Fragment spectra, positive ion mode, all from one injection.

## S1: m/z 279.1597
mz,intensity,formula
147.8283,2,
149.0239,100,C8H5O3+
-> Ion C16H23O4+, likely [M+H]+ of C16H22O4; structure open. Likely class: Benzene and substituted derivatives. Eluted at 33.3 min.
Structure candidates for C16H22O4 [M+H]+, most likely first: Dibutyl phthalate, CCCCOC(=O)c1ccccc1C(=O)OCCCC: 0.35; Diisobutyl phthalate, CC(C)COC(=O)c1ccccc1C(=O)OCC(C)C: 0.07; Octyl hydrogen phthalate, CCCCCCCCOC(=O)c1ccccc1C(=O)O: 0.06; none of these: 0.52

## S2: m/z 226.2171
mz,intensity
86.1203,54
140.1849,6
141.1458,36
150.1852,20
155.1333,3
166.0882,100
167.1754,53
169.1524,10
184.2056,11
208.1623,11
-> Ion formula probably C14H28NO+. This scan alone may not settle the call. Eluted at 33.4 min.

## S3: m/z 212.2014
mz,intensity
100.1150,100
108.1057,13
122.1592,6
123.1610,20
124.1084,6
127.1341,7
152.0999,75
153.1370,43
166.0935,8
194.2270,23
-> The ion is C13H26NO+. This scan alone may not settle the call. Eluted at 33.4 min.

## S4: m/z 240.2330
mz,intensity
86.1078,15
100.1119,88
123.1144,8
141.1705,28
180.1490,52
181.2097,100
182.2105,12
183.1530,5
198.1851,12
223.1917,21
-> Ion formula probably C15H30NO+. This scan alone may not settle the call. Eluted at 33.4 min.

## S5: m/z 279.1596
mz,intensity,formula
149.0239,100,C8H5O3+
191.1053,2,
219.1869,4,
-> Tentatively Dibutyl phthalate, CCCCOC(=O)c1ccccc1C(=O)OCCCC or a related isomer (C16H22O4, [M+H]+). Likely class: Benzene and substituted derivatives. Eluted at 33.5 min.
Structure candidates for C16H22O4 [M+H]+, most likely first: Dibutyl phthalate, CCCCOC(=O)c1ccccc1C(=O)OCCCC: 0.52; Diisobutyl phthalate, CC(C)COC(=O)c1ccccc1C(=O)OCC(C)C: 0.06; Octyl hydrogen phthalate, CCCCCCCCOC(=O)c1ccccc1C(=O)O: 0.04; none of these: 0.38

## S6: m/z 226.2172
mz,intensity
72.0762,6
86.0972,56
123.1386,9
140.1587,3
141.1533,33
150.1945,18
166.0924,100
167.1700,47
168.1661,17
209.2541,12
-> Ion formula probably C14H28NO+. This scan alone may not settle the call. Eluted at 33.6 min.

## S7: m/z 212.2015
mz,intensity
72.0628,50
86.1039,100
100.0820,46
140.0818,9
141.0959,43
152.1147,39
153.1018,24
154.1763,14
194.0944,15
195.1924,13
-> Ion formula probably C13H26NO+. This scan alone may not settle the call. Eluted at 33.6 min.

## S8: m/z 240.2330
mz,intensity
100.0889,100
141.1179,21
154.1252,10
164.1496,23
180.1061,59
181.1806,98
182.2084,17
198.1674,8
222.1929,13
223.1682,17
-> Ion formula probably C15H30NO+. This scan alone may not settle the call. Eluted at 33.6 min.

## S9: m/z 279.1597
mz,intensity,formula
149.0238,100,C8H5O3+
219.1857,4,
-> Ion C16H23O4+, likely [M+H]+ of C16H22O4; structure open. Likely class: Benzene and substituted derivatives. Eluted at 33.7 min.
Structure candidates for C16H22O4 [M+H]+, most likely first: Diisobutyl phthalate, CC(C)COC(=O)c1ccccc1C(=O)OCC(C)C: 0.30; Dibutyl phthalate, CCCCOC(=O)c1ccccc1C(=O)OCCCC: 0.07; Octyl hydrogen phthalate, CCCCCCCCOC(=O)c1ccccc1C(=O)O: 0.06; none of these: 0.57

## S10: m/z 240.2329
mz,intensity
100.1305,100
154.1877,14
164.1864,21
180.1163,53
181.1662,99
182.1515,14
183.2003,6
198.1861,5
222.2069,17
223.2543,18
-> Ion formula probably C15H30NO+. This scan alone may not settle the call. Eluted at 33.8 min.

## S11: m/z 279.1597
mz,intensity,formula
149.0239,100,C8H5O3+
191.1062,3,
219.1857,4,
279.1565,11,
-> Ion C16H23O4+, likely [M+H]+ of C16H22O4; structure open. Likely class: Benzene and substituted derivatives. Eluted at 33.9 min.
Structure candidates for C16H22O4 [M+H]+, most likely first: Dibutyl phthalate, CCCCOC(=O)c1ccccc1C(=O)OCCCC: 0.35; Diisobutyl phthalate, CC(C)COC(=O)c1ccccc1C(=O)OCC(C)C: 0.07; Octyl hydrogen phthalate, CCCCCCCCOC(=O)c1ccccc1C(=O)O: 0.06; none of these: 0.52

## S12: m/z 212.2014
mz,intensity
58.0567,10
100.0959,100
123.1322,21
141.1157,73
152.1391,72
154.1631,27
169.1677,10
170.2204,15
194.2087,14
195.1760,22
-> Ion formula probably C13H26NO+. Eluted at 34.0 min.

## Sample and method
Mass spectrometer: LTQ Velos ETD
Method: LC-MS/MS lipidomics, positive mode
Run type: pooled QC
Project: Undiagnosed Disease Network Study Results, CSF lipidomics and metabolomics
